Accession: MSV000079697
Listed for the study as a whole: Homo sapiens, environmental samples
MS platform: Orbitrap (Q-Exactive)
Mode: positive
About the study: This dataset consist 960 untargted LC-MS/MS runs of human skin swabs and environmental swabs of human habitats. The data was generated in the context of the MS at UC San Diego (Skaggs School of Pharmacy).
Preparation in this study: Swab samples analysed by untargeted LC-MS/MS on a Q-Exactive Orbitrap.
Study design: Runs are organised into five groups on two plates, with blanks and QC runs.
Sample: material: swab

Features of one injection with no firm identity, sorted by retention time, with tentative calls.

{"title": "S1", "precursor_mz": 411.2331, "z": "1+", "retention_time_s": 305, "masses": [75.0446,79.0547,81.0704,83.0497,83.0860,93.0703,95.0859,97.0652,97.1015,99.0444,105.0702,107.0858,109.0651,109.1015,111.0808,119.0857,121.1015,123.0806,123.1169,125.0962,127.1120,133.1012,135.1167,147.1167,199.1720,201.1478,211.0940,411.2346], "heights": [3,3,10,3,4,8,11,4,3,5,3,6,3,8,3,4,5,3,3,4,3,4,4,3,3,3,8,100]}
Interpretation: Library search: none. Ranked ion formulas (unconfirmed): C17H35N2O9+ 0.36. Low-mass fragments fit 147.1167 C11H15+, 135.1167 C10H15+, 133.1012 C10H13+, 127.1120 C8H15O+, 123.1169 C9H15+, 121.1015 C9H13+, 119.0857 C9H11+, 111.0808 C7H11O+, 109.1015 C8H13+, 109.0651 C7H9O+, 107.0858 C8H11+, 105.0702 C8H9+, 99.0444 C5H7O2+, 97.1015 C7H13+, 97.0652 C6H9O+, 95.0859 C7H11+, 93.0703 C7H9+, 83.0860 C6H11+, 83.0497 C5H7O+, 81.0704 C6H9+, 79.0547 C6H7+, 75.0446 C3H7O2+.

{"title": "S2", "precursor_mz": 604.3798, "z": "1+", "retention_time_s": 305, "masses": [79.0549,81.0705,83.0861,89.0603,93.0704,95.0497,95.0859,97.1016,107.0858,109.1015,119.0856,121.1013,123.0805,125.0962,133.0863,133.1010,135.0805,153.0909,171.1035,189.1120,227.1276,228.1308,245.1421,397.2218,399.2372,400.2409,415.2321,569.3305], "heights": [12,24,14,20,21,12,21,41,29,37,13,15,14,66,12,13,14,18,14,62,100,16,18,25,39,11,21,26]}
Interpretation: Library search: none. No confident formula. Low-mass fragments fit 133.1010 C10H13+, 133.0863 C6H13O3+, 121.1013 C9H13+, 119.0856 C9H11+, 109.1015 C8H13+, 107.0858 C8H11+, 97.1016 C7H13+, 95.0859 C7H11+, 95.0497 C6H7O+, 93.0704 C7H9+, 89.0603 C4H9O2+, 83.0861 C6H11+, 81.0705 C6H9+, 79.0549 C6H7+.

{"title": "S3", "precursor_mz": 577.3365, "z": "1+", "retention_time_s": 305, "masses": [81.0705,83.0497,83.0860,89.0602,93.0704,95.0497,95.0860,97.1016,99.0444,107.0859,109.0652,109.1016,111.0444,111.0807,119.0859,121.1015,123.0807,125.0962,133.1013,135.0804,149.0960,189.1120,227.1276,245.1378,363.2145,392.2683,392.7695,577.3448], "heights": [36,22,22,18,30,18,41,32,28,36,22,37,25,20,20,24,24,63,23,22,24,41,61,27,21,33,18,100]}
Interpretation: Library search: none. Ranked ion formulas (unconfirmed): C32H49O9+ 0.79. Assuming C32H49O9+: main product ions: 245.1378 C12H21O5+, 227.1276 C12H19O4+, 189.1120 C9H17O4+, 149.0960 C10H13O+, 135.0804 C9H11O+, 133.1013 C10H13+, 121.1015 C9H13+, 119.0859 C9H11+, 111.0807 C7H11O+, 111.0444 C6H7O2+, 109.1016 C8H13+, 109.0652 C7H9O+, 107.0859 C8H11+, 99.0444 C5H7O2+, 97.1016 C7H13+, 95.0860 C7H11+, 95.0497 C6H7O+, 93.0704 C7H9+, 83.0860 C6H11+, 83.0497 C5H7O+, 81.0705 C6H9+.

{"title": "S4", "precursor_mz": 520.3355, "z": "1+", "retention_time_s": 306, "masses": [81.0704,83.0497,86.0969,93.0704,95.0860,99.0444,101.0601,104.1073,105.0338,105.1105,107.0856,109.1015,121.1013,125.0000,149.0597,150.0630,163.0753,184.0733,185.0769,193.0858,337.1278,383.3155,487.2894,501.3779,502.3286,502.3850,503.3324,520.3398], "heights": [2,5,15,2,3,3,3,50,5,3,2,2,1,7,38,5,2,100,6,5,2,2,2,3,3,2,2,13], "assignment": ["","C5H7O+","C5H12N+","","","","","C5H14NO+","C7H5O+","","","","","C2H6O4P+","C9H9O2+","","","C5H15NO4P+","","C11H13O3+","","","","","","","","C26H51NO7P+ (precursor)"]}
Interpretation: Likely formula C26H50NO7P ([M+H]+, ion C26H51NO7P+). Class: Glycerophospholipids.

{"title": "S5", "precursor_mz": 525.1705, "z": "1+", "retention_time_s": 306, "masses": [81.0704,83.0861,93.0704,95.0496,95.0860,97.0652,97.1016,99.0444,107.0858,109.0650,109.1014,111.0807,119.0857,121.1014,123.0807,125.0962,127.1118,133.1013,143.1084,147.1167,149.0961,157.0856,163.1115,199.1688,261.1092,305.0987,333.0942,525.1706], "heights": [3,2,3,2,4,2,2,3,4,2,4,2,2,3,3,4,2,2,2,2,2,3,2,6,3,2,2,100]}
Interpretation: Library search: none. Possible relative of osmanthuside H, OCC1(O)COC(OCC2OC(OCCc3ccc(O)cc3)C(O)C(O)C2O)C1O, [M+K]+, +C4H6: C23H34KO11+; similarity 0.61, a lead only. Ranked ion formulas (unconfirmed): C23H29N2O12+ 0.36. Low-mass fragments fit 147.1167 C11H15+, 133.1013 C10H13+, 121.1014 C9H13+, 119.0857 C9H11+, 111.0807 C7H11O+, 109.1014 C8H13+, 109.0650 C7H9O+, 107.0858 C8H11+, 99.0444 C5H7O2+, 97.1016 C7H13+, 97.0652 C6H9O+, 95.0860 C7H11+, 95.0496 C6H7O+, 93.0704 C7H9+, 83.0861 C6H11+, 81.0704 C6H9+.

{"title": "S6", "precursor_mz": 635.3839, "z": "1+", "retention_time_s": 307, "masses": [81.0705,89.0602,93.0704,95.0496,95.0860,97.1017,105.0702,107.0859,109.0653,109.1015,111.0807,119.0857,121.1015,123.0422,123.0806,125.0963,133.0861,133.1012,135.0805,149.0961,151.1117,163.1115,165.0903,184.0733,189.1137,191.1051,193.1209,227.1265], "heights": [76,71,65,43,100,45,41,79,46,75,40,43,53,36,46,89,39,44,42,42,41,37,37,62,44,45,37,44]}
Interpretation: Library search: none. No confident formula. Low-mass fragments fit 133.1012 C10H13+, 133.0861 C6H13O3+, 121.1015 C9H13+, 119.0857 C9H11+, 111.0807 C7H11O+, 109.1015 C8H13+, 109.0653 C7H9O+, 107.0859 C8H11+, 105.0702 C8H9+, 97.1017 C7H13+, 95.0860 C7H11+, 95.0496 C6H7O+, 93.0704 C7H9+, 89.0602 C4H9O2+, 81.0705 C6H9+.

{"title": "S7", "precursor_mz": 604.3668, "z": "1+", "retention_time_s": 307, "masses": [81.0704,83.0860,89.0602,93.0703,95.0859,97.1016,99.0444,107.0859,109.0651,109.1015,111.0806,119.0857,121.1015,123.0806,125.0962,133.0858,133.1011,135.0804,149.0957,153.0910,189.1120,207.1587,219.0762,227.1275,245.1378,399.2380,415.2337,569.3286], "heights": [37,19,60,30,41,41,18,36,19,47,21,19,19,20,76,24,18,20,19,21,65,53,60,100,39,26,21,21], "assignment": ["C6H9+","C6H11+","C4H9O2+","C7H9+","C7H11+","C7H13+","C5H7O2+","C8H11+","C7H9O+","C8H13+","C7H11O+","C9H11+","C9H13+","","","C6H13O3+","C10H13+","C9H11O+","C10H13O+","C9H13O2+","C9H17O4+","C10H23O4+","","C12H19O4+","C12H21O5+","C21H35O7+","C21H35O8+",""]}
Interpretation: Ion formula probably C30H54NO11+.

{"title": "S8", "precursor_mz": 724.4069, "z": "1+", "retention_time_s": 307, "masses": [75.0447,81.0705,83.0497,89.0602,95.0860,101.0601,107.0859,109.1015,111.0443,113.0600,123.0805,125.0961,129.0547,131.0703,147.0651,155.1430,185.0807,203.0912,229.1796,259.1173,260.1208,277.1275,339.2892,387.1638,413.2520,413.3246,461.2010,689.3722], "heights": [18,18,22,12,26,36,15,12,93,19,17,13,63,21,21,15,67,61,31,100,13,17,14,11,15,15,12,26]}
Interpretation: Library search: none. Ranked ion formulas (unconfirmed): C41H58NO10+ 0.15. Mass differences fit H2O + NH3 to 689.3722. Low-mass fragments fit 113.0600 C6H9O2+, 111.0443 C6H7O2+, 109.1015 C8H13+, 107.0859 C8H11+, 101.0601 C5H9O2+, 95.0860 C7H11+, 89.0602 C4H9O2+, 83.0497 C5H7O+, 81.0705 C6H9+, 75.0447 C3H7O2+.

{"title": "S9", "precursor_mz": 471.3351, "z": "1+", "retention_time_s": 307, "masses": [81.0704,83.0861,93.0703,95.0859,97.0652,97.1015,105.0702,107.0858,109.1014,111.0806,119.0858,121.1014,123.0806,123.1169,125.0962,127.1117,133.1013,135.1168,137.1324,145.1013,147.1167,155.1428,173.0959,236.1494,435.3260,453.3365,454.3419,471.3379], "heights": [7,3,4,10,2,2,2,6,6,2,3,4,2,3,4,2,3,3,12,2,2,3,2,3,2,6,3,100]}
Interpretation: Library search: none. No confident formula. Low-mass fragments fit 147.1167 C11H15+, 145.1013 C11H13+, 137.1324 C10H17+, 135.1168 C10H15+, 133.1013 C10H13+, 123.1169 C9H15+, 121.1014 C9H13+, 119.0858 C9H11+, 111.0806 C7H11O+, 109.1014 C8H13+, 107.0858 C8H11+, 105.0702 C8H9+, 97.1015 C7H13+, 97.0652 C6H9O+, 95.0859 C7H11+, 93.0703 C7H9+, 83.0861 C6H11+, 81.0704 C6H9+.

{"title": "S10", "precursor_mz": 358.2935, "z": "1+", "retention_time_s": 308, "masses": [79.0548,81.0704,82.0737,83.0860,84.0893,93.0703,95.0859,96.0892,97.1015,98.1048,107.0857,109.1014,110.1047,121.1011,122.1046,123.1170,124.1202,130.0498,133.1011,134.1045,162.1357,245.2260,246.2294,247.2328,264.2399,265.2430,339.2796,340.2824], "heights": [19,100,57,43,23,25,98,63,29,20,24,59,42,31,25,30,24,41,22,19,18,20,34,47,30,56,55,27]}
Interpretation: The ion is C20H40NO4+. A better scan would help confirm this.

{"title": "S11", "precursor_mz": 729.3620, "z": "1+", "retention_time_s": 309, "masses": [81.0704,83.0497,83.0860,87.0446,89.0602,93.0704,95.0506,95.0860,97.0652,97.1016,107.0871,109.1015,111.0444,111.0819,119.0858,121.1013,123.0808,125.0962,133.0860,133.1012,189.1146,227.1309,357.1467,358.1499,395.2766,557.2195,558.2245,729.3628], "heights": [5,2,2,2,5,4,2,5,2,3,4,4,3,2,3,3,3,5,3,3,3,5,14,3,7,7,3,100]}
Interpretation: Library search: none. No confident formula. Low-mass fragments fit 133.1012 C10H13+, 121.1013 C9H13+, 119.0858 C9H11+, 111.0444 C6H7O2+, 109.1015 C8H13+, 97.1016 C7H13+, 97.0652 C6H9O+, 95.0860 C7H11+, 93.0704 C7H9+, 89.0602 C4H9O2+, 87.0446 C4H7O2+, 83.0860 C6H11+, 83.0497 C5H7O+, 81.0704 C6H9+.

{"title": "S12", "precursor_mz": 597.3622, "z": "1+", "retention_time_s": 309, "masses": [81.0705,83.0497,83.0860,89.0602,93.0704,95.0494,95.0860,97.0652,97.1015,99.0445,107.0858,109.0651,109.1014,111.0444,111.0808,119.0857,121.1015,123.0820,125.0963,129.0562,133.1012,149.0960,163.1122,339.2887,425.2137,453.2464,455.1875,597.3611], "heights": [3,2,2,2,3,2,4,2,2,3,4,2,3,4,2,2,2,2,3,2,2,2,2,2,6,4,2,100], "assignment": ["C6H9+","C5H7O+","C6H11+","C4H9O2+","C7H9+","C6H7O+","C7H11+","C6H9O+","C7H13+","C5H7O2+","C8H11+","C7H9O+","C8H13+","C6H7O2+","C7H11O+","C9H11+","C9H13+","","","","C10H13+","C10H13O+","C11H15O+","C21H39O3+","","","","C32H53O10+ (precursor)"]}
Interpretation: Ion formula probably C32H53O10+.
Structure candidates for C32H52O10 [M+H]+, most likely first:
- 0.28 C=CC1(C)C=C2CCC3C(C)(C)C(OC4OC(CO)C(O)C4O)CCC3(C)C2CC1OC1OC(C)C(OC)C(O)C1O
- 0.72 none of these

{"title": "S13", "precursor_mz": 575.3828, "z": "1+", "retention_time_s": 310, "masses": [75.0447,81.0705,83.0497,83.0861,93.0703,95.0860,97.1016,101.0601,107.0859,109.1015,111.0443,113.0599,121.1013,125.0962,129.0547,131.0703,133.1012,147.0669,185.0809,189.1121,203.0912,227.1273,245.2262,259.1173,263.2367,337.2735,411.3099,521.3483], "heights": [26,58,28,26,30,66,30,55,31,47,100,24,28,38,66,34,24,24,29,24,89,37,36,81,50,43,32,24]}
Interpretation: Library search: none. No confident formula. Low-mass fragments fit 133.1012 C10H13+, 121.1013 C9H13+, 113.0599 C6H9O2+, 111.0443 C6H7O2+, 109.1015 C8H13+, 107.0859 C8H11+, 101.0601 C5H9O2+, 97.1016 C7H13+, 95.0860 C7H11+, 93.0703 C7H9+, 83.0861 C6H11+, 83.0497 C5H7O+, 81.0705 C6H9+, 75.0447 C3H7O2+.

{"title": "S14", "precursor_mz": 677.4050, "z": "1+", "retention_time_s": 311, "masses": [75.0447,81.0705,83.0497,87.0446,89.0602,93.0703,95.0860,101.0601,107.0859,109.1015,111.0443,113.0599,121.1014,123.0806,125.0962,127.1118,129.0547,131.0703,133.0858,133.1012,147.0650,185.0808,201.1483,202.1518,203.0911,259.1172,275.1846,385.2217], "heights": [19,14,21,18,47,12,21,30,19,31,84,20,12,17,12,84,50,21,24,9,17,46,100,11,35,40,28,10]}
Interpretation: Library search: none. No confident formula. Low-mass fragments fit 133.1012 C10H13+, 127.1118 C8H15O+, 121.1014 C9H13+, 113.0599 C6H9O2+, 111.0443 C6H7O2+, 109.1015 C8H13+, 107.0859 C8H11+, 101.0601 C5H9O2+, 95.0860 C7H11+, 93.0703 C7H9+, 89.0602 C4H9O2+, 87.0446 C4H7O2+, 83.0497 C5H7O+, 81.0705 C6H9+, 75.0447 C3H7O2+.

{"title": "S15", "precursor_mz": 315.1229, "z": "1+", "retention_time_s": 312, "masses": [81.0704,83.0861,93.0703,95.0496,95.0859,97.0652,97.1016,105.0338,106.0377,106.0501,107.0858,109.1015,117.0548,121.1013,123.1170,135.1167,149.0596,150.0630,163.1480,173.1324,181.1585,217.1949,235.2052,271.1898,273.2056,299.2214], "heights": [4,2,1,1,4,1,2,18,1,7,2,2,2,2,1,1,100,12,4,2,2,2,1,10,3,15], "assignment": ["","","","","","","","C7H5O+","","","","","","","","","C9H9O2+","","","","","","","","",""]}
Interpretation: Likely Diethylene glycol dibenzoate, O=C(OCCOCCOC(=O)c1ccccc1)c1ccccc1 or a close isomer (C18H18O5, [M+H]+).
Structure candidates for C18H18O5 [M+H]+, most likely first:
- 0.40 Diethylene glycol dibenzoate, O=C(OCCOCCOC(=O)c1ccccc1)c1ccccc1
- 0.60 none of these

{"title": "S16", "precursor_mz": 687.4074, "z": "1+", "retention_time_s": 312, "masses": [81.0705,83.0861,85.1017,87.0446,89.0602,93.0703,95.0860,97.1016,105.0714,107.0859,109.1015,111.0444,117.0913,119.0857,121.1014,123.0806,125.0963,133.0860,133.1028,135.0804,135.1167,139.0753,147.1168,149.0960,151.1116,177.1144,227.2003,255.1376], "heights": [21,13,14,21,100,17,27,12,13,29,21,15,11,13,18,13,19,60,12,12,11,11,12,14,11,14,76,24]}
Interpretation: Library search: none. Ranked ion formulas (unconfirmed): C39H59O10+ 0.17; C34H59N2O12+ 0.11. Low-mass fragments fit 147.1168 C11H15+, 135.1167 C10H15+, 121.1014 C9H13+, 119.0857 C9H11+, 117.0913 C6H13O2+, 111.0444 C6H7O2+, 109.1015 C8H13+, 107.0859 C8H11+, 97.1016 C7H13+, 95.0860 C7H11+, 93.0703 C7H9+, 89.0602 C4H9O2+, 87.0446 C4H7O2+, 85.1017 C6H13+, 83.0861 C6H11+, 81.0705 C6H9+.

{"title": "S17", "precursor_mz": 616.4665, "z": "1+", "retention_time_s": 313, "masses": [80.0550,81.0704,83.0860,85.1017,87.0445,89.0602,90.0635,93.0704,95.0859,97.1015,102.0678,107.0858,109.1014,117.0912,121.0649,124.0806,125.0961,131.0703,133.0859,134.0892,165.0910,177.1120,185.1899,221.1374,229.2159,273.2425,447.3465,599.4390], "heights": [5,3,3,22,13,100,5,4,3,3,6,3,3,8,7,3,4,3,56,4,3,18,3,3,7,4,3,4], "assignment": ["","","","C6H13+","C4H7O2+","C4H9O2+","","","","","","","","C6H13O2+","C8H9O+","","","","C6H13O3+","","","C8H17O4+","","","C14H29O2+","C16H33O3+","","C30H63O11+ (NH3 lost)"]}
Interpretation: Tentatively CCCCCCCCCCOCCOCCOCCOCCOCCOCCOCCOCCOCCOCCO or a related isomer (C30H62O11, [M+NH4]+). Class: Organooxygen compounds.
Structure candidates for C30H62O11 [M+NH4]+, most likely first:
- 0.58 CCCCCCCCCCOCCOCCOCCOCCOCCOCCOCCOCCOCCOCCO
- 0.42 none of these

{"title": "S18", "precursor_mz": 325.2729, "z": "1+", "retention_time_s": 313, "masses": [79.0548,81.0704,83.0861,93.0703,95.0859,96.0893,97.1016,107.0858,109.1014,113.0963,117.0548,119.0857,121.1013,123.1169,133.1012,135.1168,137.1324,147.1167,149.1324,156.9895,159.1167,161.1323,173.1321,226.2161,243.2112,261.2209,279.2315,307.2623], "heights": [7,49,13,16,100,8,12,14,39,31,27,8,18,19,11,17,8,9,10,7,6,7,6,6,9,8,15,19], "assignment": ["C6H7+","C6H9+","C6H11+","C7H9+","C7H11+","","C7H13+","C8H11+","C8H13+","C7H13O+","C5H9O3+","C9H11+","C9H13+","C9H15+","C10H13+","C10H15+","C10H17+","C11H15+","C11H17+","","C12H15+","C12H17+","C13H17+","","C18H27+ (C2H10O3 lost)","C18H29O+ (C2H8O2 lost)","C18H31O2+ (C2H6O lost)","C20H35O2+ (H2O lost)"]}
Interpretation: Likely formula C20H36O3 ([M+H]+, ion C20H37O3+). Class: Fatty Acyls.

{"title": "S19", "precursor_mz": 641.4426, "z": "1+", "retention_time_s": 315, "masses": [81.0704,83.0860,89.0602,93.0703,95.0860,97.1016,105.0702,107.0858,109.1015,119.0857,121.0649,121.1013,125.0961,133.0874,133.1027,135.0804,135.1168,137.1324,155.1429,173.0959,215.1431,229.1586,241.1587,281.1895,435.3260,605.4217,623.4313,624.4351], "heights": [50,23,62,31,87,22,28,53,51,28,30,32,29,39,23,22,20,100,34,21,21,28,35,22,42,23,66,35], "assignment": ["C6H9+","C6H11+","C4H9O2+","C7H9+","C7H11+","C7H13+","C8H9+","C8H11+","C8H13+","C9H11+","C8H9O+","C9H13+","","","","C9H11O+","C10H15+","C10H17+","C10H19O+","C12H13O+","C15H19O+","C16H21O+","C17H21O+","C20H25O+","","","",""]}
Interpretation: Ion formula probably C32H65O12+. A better scan would help confirm this.
Structure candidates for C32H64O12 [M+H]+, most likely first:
- 0.41 CCCCCCCCCCCC(=O)OCCOCCOCCOCCOCCOCCOCCOCCOCCOCCO
- 0.59 none of these
